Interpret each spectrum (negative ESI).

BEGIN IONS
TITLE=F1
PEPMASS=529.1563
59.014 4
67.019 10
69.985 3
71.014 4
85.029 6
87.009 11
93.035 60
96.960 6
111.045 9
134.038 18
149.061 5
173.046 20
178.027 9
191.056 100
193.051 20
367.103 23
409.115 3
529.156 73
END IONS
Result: [M-H]- of C23H30O14; a weak lead is COc1cc(C=CC(=O)OC2CC(O)(C(=O)O)CC(O)C2O)ccc1OC1OC(CO)C(O)C(O)C1O or something close to it. (p = 0.53). CE 27.5.
Peak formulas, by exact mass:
m/z 529.156 C23H29O14- (precursor)
m/z 367.103 C17H19O9-
m/z 193.051 C10H9O4-
m/z 191.056 C7H11O6-
m/z 173.046 C7H9O5-
m/z 149.061 C9H9O2-
m/z 134.038 C8H6O2-•
m/z 111.045 C6H7O2-
m/z 93.035 C6H5O-
m/z 87.009 C3H3O3-
m/z 85.029 C4H5O2-
m/z 71.014 C3H3O2-
m/z 67.019 C4H3O-
Possible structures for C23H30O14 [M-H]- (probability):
COc1cc(C=CC(=O)OC2CC(O)(C(=O)O)CC(O)C2O)ccc1OC1OC(CO)C(O)C(O)C1O (0.19)
other (0.81)

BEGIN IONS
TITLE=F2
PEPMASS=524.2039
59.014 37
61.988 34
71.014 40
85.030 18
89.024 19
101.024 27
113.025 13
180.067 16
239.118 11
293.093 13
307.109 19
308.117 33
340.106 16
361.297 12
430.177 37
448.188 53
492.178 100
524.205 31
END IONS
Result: Neutral losses: CH4O to 492.178. Small ions: 113.025 C5H5O3-, 101.024 C4H5O3-, 89.024 C3H5O3-, 85.030 C4H5O2-, 71.014 C3H3O2-, 59.014 C2H3O2-. Commonly read as 89.024 (lactate), though other structures fit. CE 27.5.

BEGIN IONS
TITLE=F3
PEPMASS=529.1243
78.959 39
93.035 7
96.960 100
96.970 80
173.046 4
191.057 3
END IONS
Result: Small ions: 93.035 C6H5O-. Ranked ion formulas (unconfirmed): C23H30ClN2O6S2- (95% of fragment height). CE 27.5.

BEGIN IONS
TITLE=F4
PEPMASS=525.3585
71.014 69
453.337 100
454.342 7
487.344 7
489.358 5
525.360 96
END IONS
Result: Ion formula probably C33H49O5-. (p = 0.83). CE 27.5.
Peak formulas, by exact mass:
m/z 525.360 C33H49O5- (precursor)
m/z 487.344 C30H47O5- (loss of C3H2)
m/z 453.337 C30H45O3- (loss of C3H4O2)
m/z 71.014 C3H3O2-

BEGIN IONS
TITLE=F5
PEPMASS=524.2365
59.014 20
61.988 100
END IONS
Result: Small ions: 59.014 C2H3O2-. Ranked ion formulas (unconfirmed): C22H38NO13- (94% of fragment height). CE 27.5.

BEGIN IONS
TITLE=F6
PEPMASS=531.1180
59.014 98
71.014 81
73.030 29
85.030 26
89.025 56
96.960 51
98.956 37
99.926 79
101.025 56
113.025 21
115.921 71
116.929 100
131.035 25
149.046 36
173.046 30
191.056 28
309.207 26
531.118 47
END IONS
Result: Small ions: 149.046 C5H9O5-, 131.035 C5H7O4-, 113.025 C5H5O3-, 101.025 C4H5O3-, 89.025 C3H5O3-, 85.030 C4H5O2-, 73.030 C3H5O2-, 71.014 C3H3O2-, 59.014 C2H3O2-. Commonly read as 113.025 (hexuronic acid or hexose fragment), 89.025 (lactate), though other structures fit. CE 27.5.

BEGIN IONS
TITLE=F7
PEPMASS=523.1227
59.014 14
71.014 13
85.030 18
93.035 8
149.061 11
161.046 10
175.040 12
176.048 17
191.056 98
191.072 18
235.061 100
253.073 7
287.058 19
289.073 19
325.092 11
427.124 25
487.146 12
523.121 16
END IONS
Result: Ion formula probably C21H28ClO13-. (p = 0.79). CE 27.5.
Peak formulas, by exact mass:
m/z 523.121 C21H28ClO13- (precursor)
m/z 487.146 C21H27O13- (loss of HCl)
m/z 427.124 C19H23O11- (loss of C2H5ClO2)
m/z 253.073 C12H13O6-
m/z 235.061 C12H11O5-
m/z 191.072 C11H11O3-
m/z 191.056 C7H11O6-
m/z 176.048 C10H8O3-•
m/z 175.040 C10H7O3-
m/z 161.046 C6H9O5-
m/z 149.061 C9H9O2-
m/z 93.035 C6H5O-
m/z 85.030 C4H5O2-
m/z 71.014 C3H3O2-
m/z 59.014 C2H3O2-

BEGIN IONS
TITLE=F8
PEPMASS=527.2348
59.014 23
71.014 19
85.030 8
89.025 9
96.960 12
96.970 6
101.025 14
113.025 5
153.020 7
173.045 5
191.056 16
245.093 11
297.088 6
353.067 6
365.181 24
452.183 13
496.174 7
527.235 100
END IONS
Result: Ion formula probably C22H39O14-. (p = 0.83). CE 27.5.
Peak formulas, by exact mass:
m/z 527.235 C22H39O14- (precursor)
m/z 365.181 C16H29O9-
m/z 191.056 C7H11O6-
m/z 173.045 C7H9O5-
m/z 153.020 C7H5O4-
m/z 113.025 C5H5O3-
m/z 101.025 C4H5O3-
m/z 89.025 C3H5O3-
m/z 85.030 C4H5O2-
m/z 71.014 C3H3O2-
m/z 59.014 C2H3O2-

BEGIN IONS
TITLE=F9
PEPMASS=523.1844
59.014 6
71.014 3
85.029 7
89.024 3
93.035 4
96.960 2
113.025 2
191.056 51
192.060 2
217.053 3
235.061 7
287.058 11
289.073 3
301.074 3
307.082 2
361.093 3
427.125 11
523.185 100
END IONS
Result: Small ions: 93.035 C6H5O-, 89.024 C3H5O3-, 85.029 C4H5O2-, 71.014 C3H3O2-, 59.014 C2H3O2-. CE 27.5.

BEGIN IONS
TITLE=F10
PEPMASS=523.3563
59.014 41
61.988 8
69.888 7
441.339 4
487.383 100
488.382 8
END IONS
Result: Ion formula probably C31H52ClO4-. CE 27.5.

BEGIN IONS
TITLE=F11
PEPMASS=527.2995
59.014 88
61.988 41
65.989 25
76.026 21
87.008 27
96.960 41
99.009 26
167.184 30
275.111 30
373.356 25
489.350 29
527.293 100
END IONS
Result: Small ions: 99.009 C4H3O3-, 59.014 C2H3O2-. CE 27.5.

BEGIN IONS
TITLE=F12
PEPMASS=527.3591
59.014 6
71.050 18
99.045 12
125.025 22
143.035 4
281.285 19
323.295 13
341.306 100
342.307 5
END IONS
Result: Ion C29H51O8-, likely [M-H]- of C29H52O8; structure open. (p = 0.86). CE 27.5.
Peak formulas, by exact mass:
m/z 341.306 C21H41O3-
m/z 281.285 C19H37O-
m/z 143.035 C6H7O4-
m/z 125.025 C6H5O3-
m/z 99.045 C5H7O2-
m/z 71.050 C4H7O-
m/z 59.014 C2H3O2-

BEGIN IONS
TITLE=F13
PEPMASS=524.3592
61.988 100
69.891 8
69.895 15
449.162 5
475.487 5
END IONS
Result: Ion formula probably C29H50NO7-. (p = 0.62). CE 27.5.

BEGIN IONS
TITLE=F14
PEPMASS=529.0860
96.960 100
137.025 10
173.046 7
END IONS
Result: Likely inorganic or metal-containing ion. (p = 0.80). CE 27.5.

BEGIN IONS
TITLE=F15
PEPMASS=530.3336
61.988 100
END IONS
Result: Ion formula probably C27H48NO9-. (p = 0.53). CE 27.5.

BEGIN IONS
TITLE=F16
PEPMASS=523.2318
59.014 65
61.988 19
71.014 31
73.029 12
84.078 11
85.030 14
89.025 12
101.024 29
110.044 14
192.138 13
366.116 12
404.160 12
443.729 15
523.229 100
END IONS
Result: Small ions: 101.024 C4H5O3-, 89.025 C3H5O3-, 85.030 C4H5O2-, 73.029 C3H5O2-, 71.014 C3H3O2-, 59.014 C2H3O2-. Commonly read as 89.025 (lactate), though other structures fit. CE 27.5.

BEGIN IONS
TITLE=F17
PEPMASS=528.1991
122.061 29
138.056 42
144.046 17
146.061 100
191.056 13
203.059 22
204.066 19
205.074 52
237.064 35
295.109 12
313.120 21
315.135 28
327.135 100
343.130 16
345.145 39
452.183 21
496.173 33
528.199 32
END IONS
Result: Neutral losses: CH4O to 496.173. Ranked ion formulas (unconfirmed): C26H30N3O9- (97% of fragment height). Assuming C26H30N3O9-: main product ions: 496.173 C25H26N3O8-, 452.183 C24H26N3O6-, 345.145 C18H21N2O5-, 343.130 C18H19N2O5-, 327.135 C18H19N2O4-, 315.135 C17H19N2O4-, 313.120 C17H17N2O4-, 295.109 C17H15N2O3-, 204.066 C11H10NO3-, 191.056 C7H11O6-, 146.061 C9H8NO-, 144.046 C9H6NO-, 138.056 C7H8NO2-, 122.061 C7H8NO-. CE 27.5.

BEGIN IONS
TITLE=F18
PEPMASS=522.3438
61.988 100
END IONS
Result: Ion formula probably C29H48NO7-. (p = 0.68). CE 27.5.

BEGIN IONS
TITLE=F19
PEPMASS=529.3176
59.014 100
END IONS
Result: Ion C31H45O7-, likely [M-H]- of C31H46O7; structure open. (p = 0.83). CE 27.5.
Peak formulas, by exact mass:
m/z 59.014 C2H3O2-
Possible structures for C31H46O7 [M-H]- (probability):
CC(=O)OC1CCC2(C)C(CCC3(C)C2CCC2C4C(C(C)=O)CCC4(C(=O)O)CCC23C)C1(C)C(=O)O (0.37)
other (0.63)

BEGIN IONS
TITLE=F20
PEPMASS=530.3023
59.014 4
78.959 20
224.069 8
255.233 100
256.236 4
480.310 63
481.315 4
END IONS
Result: Probably LPC 16:0, C24H50NO7P, as [M+Cl]-. (p = 0.85). CE 27.5.
Peak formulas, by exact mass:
m/z 255.233 C16H31O2-

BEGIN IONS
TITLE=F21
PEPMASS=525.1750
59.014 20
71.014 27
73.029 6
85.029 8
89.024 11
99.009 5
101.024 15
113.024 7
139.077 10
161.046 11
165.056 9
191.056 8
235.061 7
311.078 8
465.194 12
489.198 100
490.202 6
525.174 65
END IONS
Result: Small ions: 161.046 C6H9O5-, 113.024 C5H5O3-, 101.024 C4H5O3-, 99.009 C4H3O3-, 89.024 C3H5O3-, 85.029 C4H5O2-, 73.029 C3H5O2-, 71.014 C3H3O2-, 59.014 C2H3O2-. CE 27.5.

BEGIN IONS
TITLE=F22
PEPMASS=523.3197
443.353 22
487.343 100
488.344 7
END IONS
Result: [M+Cl]- of C30H48O5; best candidate, uncertain: Asiatic Acid, CC1CCC2(C(=O)O)CCC3(C)C(=CCC4C5(C)CC(O)C(O)C(C)(CO)C5CCC43C)C2C1C. (p = 0.51). CE 27.5.
Peak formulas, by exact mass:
m/z 487.343 C30H47O5- (loss of HCl)
m/z 443.353 C29H47O3- (loss of CHClO2)
Possible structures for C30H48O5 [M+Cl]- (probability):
Asiatic Acid, CC1CCC2(C(=O)O)CCC3(C)C(=CCC4C5(C)CC(O)C(O)C(C)(CO)C5CCC43C)C2C1C (0.51)
euscaphic acid, CC1CCC2(C(=O)O)CCC3(C)C(=CCC4C5(C)CC(O)C(O)C(C)(C)C5CCC43C)C2C1(C)O (0.17)
uncaric acid, CC1CCC2(C(=O)O)CCC3(C)C(=CCC4C5(C)CCC(O)C(C)(C)C5C(O)CC43C)C2C1(C)O (0.08)
bayogenin, CC1(C)CCC2(C(=O)O)CCC3(C)C(=CCC4C5(C)CC(O)C(O)C(C)(CO)C5CCC43C)C2C1 (0.04)
other (0.20)

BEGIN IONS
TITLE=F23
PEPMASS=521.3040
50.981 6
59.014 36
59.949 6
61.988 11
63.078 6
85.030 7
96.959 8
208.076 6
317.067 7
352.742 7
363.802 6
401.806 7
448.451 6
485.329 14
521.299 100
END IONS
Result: Neutral losses: HCl to 485.329. Small ions: 85.030 C4H5O2-, 59.014 C2H3O2-. CE 27.5.

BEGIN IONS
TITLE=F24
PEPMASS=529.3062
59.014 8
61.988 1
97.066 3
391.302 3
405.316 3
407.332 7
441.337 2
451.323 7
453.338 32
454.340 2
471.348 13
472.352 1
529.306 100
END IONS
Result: Small ions: 97.066 C6H9O-, 59.014 C2H3O2-. CE 27.5.

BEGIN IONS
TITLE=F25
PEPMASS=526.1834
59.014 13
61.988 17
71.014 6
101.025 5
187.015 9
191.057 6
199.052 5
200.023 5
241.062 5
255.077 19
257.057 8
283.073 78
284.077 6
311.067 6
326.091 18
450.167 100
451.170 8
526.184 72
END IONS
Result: Small ions: 101.025 C4H5O3-, 71.014 C3H3O2-, 59.014 C2H3O2-. CE 27.5.

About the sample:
Organism listed for the study: Ilex latifolia
Mass spectrometer: Q Exactive
Dataset: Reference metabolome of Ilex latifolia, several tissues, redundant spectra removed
